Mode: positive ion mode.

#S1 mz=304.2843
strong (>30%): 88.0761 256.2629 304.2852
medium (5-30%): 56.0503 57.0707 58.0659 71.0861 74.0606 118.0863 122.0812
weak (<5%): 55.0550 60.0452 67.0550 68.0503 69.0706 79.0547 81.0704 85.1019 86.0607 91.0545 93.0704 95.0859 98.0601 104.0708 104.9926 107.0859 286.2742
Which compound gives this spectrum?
[M+H]+ of C17H37NO3; a weak lead is N,N-bis(2-hydroxyethyl)tridecan-1-amine oxide, CCCCCCCCCCCCC[N+]([O-])(CCO)CCO or something close to it. Likely class: Organonitrogen compounds. Estimated probability 0.55. CE 27.5.
Fragment ions: 55.0550 C4H7+; 56.0503 C3H6N+; 57.0707 C4H9+; 58.0659 C3H8N+; 60.0452 C2H6NO+; 67.0550 C5H7+; 69.0706 C5H9+; 71.0861 C5H11+; 74.0606 C3H8NO+; 85.1019 C6H13+; 88.0761 C4H10NO+; 98.0601 C5H8NO+; 118.0863 C5H12NO2+ (loss of C12H26O); 122.0812 C4H12NO3+ (loss of C13H26); 256.2629 C16H34NO+ (loss of CH4O2); 304.2852 C17H38NO3+ (precursor)
Chance of each structure for C17H37NO3 [M+H]+: N,N-bis(2-hydroxyethyl)tridecan-1-amine oxide, CCCCCCCCCCCCC[N+]([O-])(CCO)CCO 55%; not listed 45%

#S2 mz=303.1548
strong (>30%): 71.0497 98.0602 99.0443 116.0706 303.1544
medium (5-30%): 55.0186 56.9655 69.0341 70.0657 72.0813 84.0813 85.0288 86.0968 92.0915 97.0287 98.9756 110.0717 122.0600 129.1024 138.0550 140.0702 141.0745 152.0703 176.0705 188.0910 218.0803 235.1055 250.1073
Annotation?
Likely Mycosporine glutaminol, COC1=C(NC(CO)CCC(N)=O)CC(O)(CO)CC1=O or a close isomer (C13H22N2O6, [M+H]+). Estimated probability 0.70. CE 27.5.
Fragment ions: 55.0186 C3H3O+; 69.0341 C4H5O+; 70.0657 C4H8N+; 71.0497 C4H7O+; 72.0813 C4H10N+; 84.0813 C5H10N+; 85.0288 C4H5O2+; 86.0968 C5H12N+; 97.0287 C5H5O2+; 98.0602 C5H8NO+; 99.0443 C5H7O2+; 116.0706 C5H10NO2+ (loss of C8H13NO4); 122.0600 C7H8NO+ (loss of C6H15NO5); 129.1024 C6H13N2O+ (loss of C7H10O5); 138.0550 C7H8NO2+ (loss of C6H15NO4); 140.0702 C7H10NO2+ (loss of C6H13NO4); 152.0703 C8H10NO2+ (loss of C5H13NO4); 176.0705 C10H10NO2+ (loss of C3H13NO4); 188.0910 C8H14NO4+ (loss of C5H9NO2); 250.1073 C13H16NO4+ (loss of 2 H2O + NH3); 303.1544 C13H23N2O6+ (precursor)
Chance of each structure for C13H22N2O6 [M+H]+: Mycosporine glutaminol, COC1=C(NC(CO)CCC(N)=O)CC(O)(CO)CC1=O 27%; not listed 73%

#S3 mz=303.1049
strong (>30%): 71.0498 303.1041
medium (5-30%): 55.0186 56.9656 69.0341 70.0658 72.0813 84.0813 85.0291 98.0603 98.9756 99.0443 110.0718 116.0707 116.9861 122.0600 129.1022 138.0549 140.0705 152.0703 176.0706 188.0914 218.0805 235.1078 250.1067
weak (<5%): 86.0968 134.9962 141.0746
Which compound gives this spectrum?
Small ions: 140.0705 C7H10NO2+, 138.0549 C7H8NO2+, 129.1022 C6H13N2O+, 122.0600 C7H8NO+, 116.0707 C5H10NO2+, 110.0718 C5H8N3+, 99.0443 C5H7O2+, 98.0603 C5H8NO+, 86.0968 C5H12N+, 85.0291 C4H5O2+, 84.0813 C5H10N+, 72.0813 C4H10N+, 71.0498 C4H7O+, 70.0658 C4H8N+, 69.0341 C4H5O+. Possible markers: 84.0813 (lysine or pipecolate immonium), 70.0658 (proline immonium). CE 27.5.

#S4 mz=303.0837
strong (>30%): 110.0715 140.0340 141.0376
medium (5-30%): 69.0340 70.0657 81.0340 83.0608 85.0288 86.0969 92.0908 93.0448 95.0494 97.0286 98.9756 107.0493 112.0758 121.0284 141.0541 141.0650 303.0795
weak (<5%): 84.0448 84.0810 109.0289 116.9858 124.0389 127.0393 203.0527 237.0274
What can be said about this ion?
Small ions: 140.0340 C6H6NO3+, 112.0758 C6H10NO+, 110.0715 C5H8N3+, 107.0493 C7H7O+, 97.0286 C5H5O2+, 95.0494 C6H7O+, 93.0448 C5H5N2+, 86.0969 C5H12N+, 85.0288 C4H5O2+, 83.0608 C4H7N2+, 81.0340 C5H5O+, 70.0657 C4H8N+, 69.0340 C4H5O+. Possible markers: 110.0715 (histidine immonium). CE 27.5.

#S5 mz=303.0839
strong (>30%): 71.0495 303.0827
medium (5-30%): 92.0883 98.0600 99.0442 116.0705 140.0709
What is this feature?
Small ions: 140.0709 C7H10NO2+, 116.0705 C5H10NO2+, 99.0442 C5H7O2+, 98.0600 C5H8NO+, 71.0495 C4H7O+. CE 27.5.

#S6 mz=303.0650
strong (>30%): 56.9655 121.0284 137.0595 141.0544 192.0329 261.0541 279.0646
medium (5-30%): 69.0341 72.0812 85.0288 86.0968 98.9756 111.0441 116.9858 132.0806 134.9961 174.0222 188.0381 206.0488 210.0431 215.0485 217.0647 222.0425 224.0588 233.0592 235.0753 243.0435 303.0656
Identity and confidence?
Probably not a sample metabolite as such: calcium adduct ion, CaC13H15N2O4+. Estimated probability 0.72. CE 27.5.

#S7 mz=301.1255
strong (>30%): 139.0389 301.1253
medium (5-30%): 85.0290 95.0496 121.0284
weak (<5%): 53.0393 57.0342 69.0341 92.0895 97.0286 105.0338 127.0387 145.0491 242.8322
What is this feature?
Ranked ion formulas (unconfirmed): C12H22NaO7+ (85% of fragment height). The first would be C12H22O7 as [M+Na]+. Assuming C12H22NaO7+: assigned ions: 139.0389 C7H7O3+, 121.0284 C7H5O2+, 105.0338 C7H5O+, 97.0286 C5H5O2+, 95.0496 C6H7O+, 85.0290 C4H5O2+, 69.0341 C4H5O+. CE 27.5.

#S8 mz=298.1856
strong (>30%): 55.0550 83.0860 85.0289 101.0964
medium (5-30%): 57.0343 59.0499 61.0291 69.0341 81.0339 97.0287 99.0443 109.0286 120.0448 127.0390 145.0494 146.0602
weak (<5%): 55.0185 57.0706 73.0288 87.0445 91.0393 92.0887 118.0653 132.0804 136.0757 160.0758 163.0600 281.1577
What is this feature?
Tentative composition C12H28NO7+. Estimated probability 0.83. CE 27.5.
Fragment ions: 55.0550 C4H7+; 57.0343 C3H5O+; 57.0706 C4H9+; 59.0499 C3H7O+; 61.0291 C2H5O2+; 69.0341 C4H5O+; 81.0339 C5H5O+; 83.0860 C6H11+; 85.0289 C4H5O2+; 97.0287 C5H5O2+; 99.0443 C5H7O2+ (loss of C7H21NO5); 101.0964 C6H13O+ (loss of C6H15NO6); 109.0286 C6H5O2+ (loss of C6H23NO5); 127.0390 C6H7O3+ (loss of C6H21NO4); 145.0494 C6H9O4+ (loss of C6H19NO3); 160.0758 C10H10NO+ (loss of C2H18O6)
Chance of each structure for C12H24O7 [M+NH4]+: 2-(2-hydroxyhexoxy)-6-(hydroxymethyl)oxane-3,4,5-triol, CCCCC(O)COC1OC(CO)C(O)C(O)C1O 8%; 2-(1-hydroxyhexoxy)-6-(hydroxymethyl)oxane-3,4,5-triol, CCCCCC(O)OC1OC(CO)C(O)C(O)C1O 6%; 2-(6-hydroxyhexoxy)-6-(hydroxymethyl)oxane-3,4,5-triol, OCCCCCCOC1OC(CO)C(O)C(O)C1O (in silico) 4%; 2-(5-hydroxyhexoxy)-6-(hydroxymethyl)oxane-3,4,5-triol, CC(O)CCCCOC1OC(CO)C(O)C(O)C1O 3%; not listed 79%

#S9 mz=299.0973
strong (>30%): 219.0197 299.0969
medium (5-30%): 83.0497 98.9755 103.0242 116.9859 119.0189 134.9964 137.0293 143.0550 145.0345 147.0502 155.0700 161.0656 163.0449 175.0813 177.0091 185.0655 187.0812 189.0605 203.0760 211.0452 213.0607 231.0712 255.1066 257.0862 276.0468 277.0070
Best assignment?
Mass differences fit C2H2O to 257.0862. Small ions: 83.0497 C5H7O+. CE 27.5.

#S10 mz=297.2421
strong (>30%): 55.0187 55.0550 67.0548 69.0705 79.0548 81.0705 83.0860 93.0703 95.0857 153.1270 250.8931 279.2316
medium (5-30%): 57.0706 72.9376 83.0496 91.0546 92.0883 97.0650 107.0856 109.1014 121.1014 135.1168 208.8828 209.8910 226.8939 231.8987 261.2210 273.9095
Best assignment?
A weak lead: FA 18:2;O, C18H32O3, [M+H]+. Estimated probability 0.64. CE 27.5.
Fragment ions: 55.0187 C3H3O+; 55.0550 C4H7+; 57.0706 C4H9+; 67.0548 C5H7+; 69.0705 C5H9+; 79.0548 C6H7+; 81.0705 C6H9+; 83.0496 C5H7O+; 83.0860 C6H11+; 91.0546 C7H7+; 93.0703 C7H9+; 95.0857 C7H11+; 97.0650 C6H9O+; 107.0856 C8H11+ (loss of C10H22O3); 109.1014 C8H13+ (loss of C10H20O3); 121.1014 C9H13+ (loss of C9H20O3); 135.1168 C10H15+ (loss of C8H18O3); 153.1270 C10H17O+ (loss of C8H16O2); 261.2210 C18H29O+ (loss of 2 H2O); 279.2316 C18H31O2+ (loss of H2O)

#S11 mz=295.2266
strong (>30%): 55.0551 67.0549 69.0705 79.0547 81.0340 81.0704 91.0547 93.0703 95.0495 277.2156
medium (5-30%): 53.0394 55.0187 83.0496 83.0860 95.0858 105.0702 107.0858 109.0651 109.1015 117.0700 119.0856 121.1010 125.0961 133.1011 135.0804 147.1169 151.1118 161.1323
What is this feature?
A weak lead: FA 18:3;O, C18H30O3, [M+H]+. Estimated probability 0.54. CE 27.5.
Fragment ions: 53.0394 C4H5+; 55.0187 C3H3O+; 55.0551 C4H7+; 67.0549 C5H7+; 69.0705 C5H9+; 79.0547 C6H7+; 81.0340 C5H5O+; 81.0704 C6H9+; 83.0496 C5H7O+; 83.0860 C6H11+; 91.0547 C7H7+; 93.0703 C7H9+; 95.0495 C6H7O+; 95.0858 C7H11+; 105.0702 C8H9+ (loss of C10H22O3); 107.0858 C8H11+ (loss of C10H20O3); 109.0651 C7H9O+ (loss of C11H22O2); 109.1015 C8H13+ (loss of C10H18O3); 117.0700 C9H9+ (loss of C9H22O3); 119.0856 C9H11+ (loss of C9H20O3); 121.1010 C9H13+ (loss of C9H18O3); 125.0961 C8H13O+ (loss of C10H18O2); 133.1011 C10H13+ (loss of C8H18O3); 135.0804 C9H11O+ (loss of C9H20O2); 147.1169 C11H15+ (loss of C7H16O3); 151.1118 C10H15O+ (loss of C8H16O2); 161.1323 C12H17+ (loss of C6H14O3); 277.2156 C18H29O2+ (loss of H2O)

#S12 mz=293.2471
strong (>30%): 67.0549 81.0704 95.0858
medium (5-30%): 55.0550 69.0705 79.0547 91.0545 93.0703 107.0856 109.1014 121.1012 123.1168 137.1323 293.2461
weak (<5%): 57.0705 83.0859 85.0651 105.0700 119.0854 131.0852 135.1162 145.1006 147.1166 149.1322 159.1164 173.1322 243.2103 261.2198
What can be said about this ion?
A weak lead: FA 18:3 methyl ester, C19H32O2, [M+H]+. Estimated probability 0.59. CE 27.5.
Fragment ions: 55.0550 C4H7+; 67.0549 C5H7+; 69.0705 C5H9+; 79.0547 C6H7+; 81.0704 C6H9+; 83.0859 C6H11+; 91.0545 C7H7+; 93.0703 C7H9+; 95.0858 C7H11+ (loss of C12H22O2); 105.0700 C8H9+ (loss of C11H24O2); 107.0856 C8H11+ (loss of C11H22O2); 109.1014 C8H13+ (loss of C11H20O2); 121.1012 C9H13+ (loss of C10H20O2); 123.1168 C9H15+ (loss of C10H18O2); 131.0852 C10H11+ (loss of C9H22O2); 135.1162 C10H15+ (loss of C9H18O2); 137.1323 C10H17+ (loss of C9H16O2); 293.2461 C19H33O2+ (precursor)

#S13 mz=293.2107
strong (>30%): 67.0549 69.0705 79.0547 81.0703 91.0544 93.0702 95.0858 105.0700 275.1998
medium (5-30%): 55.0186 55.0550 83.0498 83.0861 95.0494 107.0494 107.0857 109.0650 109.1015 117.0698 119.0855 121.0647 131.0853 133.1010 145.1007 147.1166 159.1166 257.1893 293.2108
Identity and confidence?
Ion formula C18H29O3+; adduct and structure open. Likely class: Fatty Acyls. Estimated probability 1.00. CE 27.5.
Fragment ions: 55.0186 C3H3O+; 55.0550 C4H7+; 67.0549 C5H7+; 69.0705 C5H9+; 79.0547 C6H7+; 81.0703 C6H9+; 83.0498 C5H7O+; 83.0861 C6H11+; 91.0544 C7H7+; 93.0702 C7H9+; 95.0494 C6H7O+ (loss of C12H22O2); 95.0858 C7H11+ (loss of C11H18O3); 105.0700 C8H9+ (loss of C10H20O3); 107.0494 C7H7O+ (loss of C11H22O2); 107.0857 C8H11+ (loss of C10H18O3); 109.0650 C7H9O+ (loss of C11H20O2); 109.1015 C8H13+ (loss of C10H16O3); 117.0698 C9H9+ (loss of C9H20O3); 119.0855 C9H11+ (loss of C9H18O3); 121.0647 C8H9O+ (loss of C10H20O2); 131.0853 C10H11+ (loss of C8H18O3); 133.1010 C10H13+ (loss of C8H16O3); 145.1007 C11H13+ (loss of C7H16O3); 147.1166 C11H15+ (loss of C7H14O3); 159.1166 C12H15+ (loss of C6H14O3); 257.1893 C18H25O+ (loss of 2 H2O); 293.2108 C18H29O3+ (precursor)

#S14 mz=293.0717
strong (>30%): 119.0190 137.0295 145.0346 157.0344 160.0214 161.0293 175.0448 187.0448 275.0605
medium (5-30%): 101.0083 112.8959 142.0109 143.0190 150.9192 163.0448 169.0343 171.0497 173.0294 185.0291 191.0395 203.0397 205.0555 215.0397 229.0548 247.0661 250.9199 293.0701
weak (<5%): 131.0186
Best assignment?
Mass differences fit H2O to 275.0605, CH2O2 to 247.0661, C5H8O4 to 161.0293. CE 27.5.

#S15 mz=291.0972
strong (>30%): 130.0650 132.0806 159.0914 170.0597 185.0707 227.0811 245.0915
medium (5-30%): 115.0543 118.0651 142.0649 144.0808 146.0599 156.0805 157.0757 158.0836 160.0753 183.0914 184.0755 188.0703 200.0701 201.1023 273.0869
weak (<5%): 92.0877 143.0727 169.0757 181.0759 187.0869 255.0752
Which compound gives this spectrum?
Tentatively Malonyltryptophan, O=C(O)CC(=O)NC(Cc1c[nH]c2ccccc12)C(=O)O (C14H14N2O5, [M+H]+). Likely class: Carboxylic acids and derivatives. Estimated probability 0.68. CE 27.5.
Fragment ions: 115.0543 C9H7+ (loss of C5H8N2O5); 118.0651 C8H8N+ (loss of C6H7NO5); 130.0650 C9H8N+ (loss of C5H7NO5); 132.0806 C9H10N+ (loss of C5H5NO5); 142.0649 C10H8N+ (loss of C4H7NO5); 144.0808 C10H10N+ (loss of C4H5NO5); 146.0599 C9H8NO+ (loss of C5H7NO4); 156.0805 C11H10N+ (loss of C3H5NO5); 157.0757 C10H9N2+ (loss of C4H6O5); 159.0914 C10H11N2+ (loss of C4H4O5); 160.0753 C10H10NO+ (loss of C4H5NO4); 170.0597 C11H8NO+ (loss of C3H7NO4); 183.0914 C12H11N2+ (loss of C2H4O5); 184.0755 C12H10NO+ (loss of C2H5NO4); 185.0707 C11H9N2O+ (loss of C3H6O4); 188.0703 C11H10NO2+ (loss of C3H5NO3); 200.0701 C12H10NO2+ (loss of C2H5NO3); 201.1023 C12H13N2O+ (loss of C2H2O4); 227.0811 C13H11N2O2+ (loss of CH2O2 + H2O); 245.0915 C13H13N2O3+ (loss of CH2O2); 273.0869 C14H13N2O4+ (loss of H2O)
Chance of each structure for C14H14N2O5 [M+H]+: Malonyltryptophan, O=C(O)CC(=O)NC(Cc1c[nH]c2ccccc12)C(=O)O 68%; not listed 32%

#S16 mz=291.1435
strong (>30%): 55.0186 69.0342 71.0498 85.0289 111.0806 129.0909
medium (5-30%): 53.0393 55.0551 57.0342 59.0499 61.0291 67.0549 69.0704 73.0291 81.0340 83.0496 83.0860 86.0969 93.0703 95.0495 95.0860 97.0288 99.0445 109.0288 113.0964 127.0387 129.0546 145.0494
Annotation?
Ion C13H23O7+, likely [M+H]+ of C13H22O7; structure open. Estimated probability 0.85. CE 27.5.
Fragment ions: 53.0393 C4H5+; 55.0186 C3H3O+; 55.0551 C4H7+; 57.0342 C3H5O+; 59.0499 C3H7O+; 61.0291 C2H5O2+; 67.0549 C5H7+; 69.0342 C4H5O+; 69.0704 C5H9+; 71.0498 C4H7O+; 73.0291 C3H5O2+; 81.0340 C5H5O+; 83.0496 C5H7O+; 83.0860 C6H11+; 85.0289 C4H5O2+; 93.0703 C7H9+ (loss of C6H14O7); 95.0495 C6H7O+ (loss of C7H16O6); 95.0860 C7H11+ (loss of C6H12O7); 97.0288 C5H5O2+ (loss of C8H18O5); 99.0445 C5H7O2+ (loss of C8H16O5); 109.0288 C6H5O2+ (loss of C7H18O5); 111.0806 C7H11O+ (loss of C6H12O6); 113.0964 C7H13O+ (loss of C6H10O6); 127.0387 C6H7O3+ (loss of C7H16O4); 129.0546 C6H9O3+ (loss of C7H14O4); 129.0909 C7H13O2+ (loss of C6H10O5); 145.0494 C6H9O4+ (loss of C7H14O3)

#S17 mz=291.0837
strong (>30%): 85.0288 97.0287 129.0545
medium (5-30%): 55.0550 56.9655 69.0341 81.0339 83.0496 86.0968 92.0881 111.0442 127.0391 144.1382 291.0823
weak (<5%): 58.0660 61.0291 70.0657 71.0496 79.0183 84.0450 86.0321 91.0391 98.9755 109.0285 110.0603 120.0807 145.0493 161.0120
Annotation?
Small ions: 129.0545 C6H9O3+, 127.0391 C6H7O3+, 111.0442 C6H7O2+, 97.0287 C5H5O2+, 86.0968 C5H12N+, 85.0288 C4H5O2+, 83.0496 C5H7O+, 81.0339 C5H5O+, 69.0341 C4H5O+. Ranked ion formulas (unconfirmed): C13H16NaO6+ (71% of fragment height). CE 27.5.

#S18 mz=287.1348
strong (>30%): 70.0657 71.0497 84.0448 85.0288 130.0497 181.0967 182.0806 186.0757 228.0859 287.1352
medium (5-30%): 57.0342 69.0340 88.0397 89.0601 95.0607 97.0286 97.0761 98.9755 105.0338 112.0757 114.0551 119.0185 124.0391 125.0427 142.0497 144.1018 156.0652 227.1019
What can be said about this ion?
Tentative composition C11H19N4O5+. Likely class: Carboxylic acids and derivatives. Estimated probability 0.59. CE 27.5.
Fragment ions: 57.0342 C3H5O+; 69.0340 C4H5O+; 70.0657 C4H8N+; 71.0497 C4H7O+; 84.0448 C4H6NO+; 85.0288 C4H5O2+; 88.0397 C3H6NO2+ (loss of C8H13N3O3); 89.0601 C4H9O2+ (loss of C7H10N4O3); 95.0607 C5H7N2+ (loss of C6H12N2O5); 97.0286 C5H5O2+ (loss of C6H14N4O3); 97.0761 C5H9N2+ (loss of C6H10N2O5); 105.0338 C7H5O+ (loss of C4H14N4O4); 112.0757 C6H10NO+ (loss of C5H9N3O4); 114.0551 C5H8NO2+ (loss of C6H11N3O3); 124.0391 C6H6NO2+ (loss of C5H13N3O3); 130.0497 C5H8NO3+ (loss of C6H11N3O2); 142.0497 C6H8NO3+ (loss of C5H11N3O2); 144.1018 C7H14NO2+ (loss of C4H5N3O3); 156.0652 C7H10NO3+ (loss of C4H9N3O2); 181.0967 C9H13N2O2+ (loss of C2H6N2O3); 182.0806 C9H12NO3+ (loss of C2H7N3O2); 186.0757 C8H12NO4+ (loss of C3H7N3O); 227.1019 C10H15N2O4+ (loss of CH4N2O); 228.0859 C8H12N4O4+•; 287.1352 C11H19N4O5+ (precursor)
Chance of each structure for C11H18N4O5 [M+H]+: NC(N)=NCCCC(C(=O)O)N1C(=O)CCC1C(=O)O 21%; not listed 79%

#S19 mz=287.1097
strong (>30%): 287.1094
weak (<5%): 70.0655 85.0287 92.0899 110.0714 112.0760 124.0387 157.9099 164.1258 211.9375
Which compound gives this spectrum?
Small ions: 110.0714 C5H8N3+, 85.0287 C4H5O2+, 70.0655 C4H8N+. Possible markers: 110.0714 (histidine immonium), 70.0655 (proline immonium). Ranked ion formulas (unconfirmed): C9H15N6O5+ (62% of fragment height). CE 27.5.

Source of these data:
Organism listed for the study: Prunus persica
Instrument: Q Exactive
Project: Reference metabolome of Prunus persica, several tissues, redundant spectra removed
